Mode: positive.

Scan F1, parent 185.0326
98.9837 59 C2H4KO2+
125.0011 100 C4H6KO2+
166.0664 26
171.1502 11
Interpretation: Tentative composition C5H10KN2O3+. Another ion of the same compound would help confirm this. tR 186 s.

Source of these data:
Organism: Homo sapiens
Instrument: maXis
Study design: Metabolomics of human cystic fibrosis lung tissue samples analysed by mass spectrometry.
Run details: clinical group: cystic fibrosis; method: maXis instrument; material: lung tissue
Data set: CysticFibrosis LungTissue
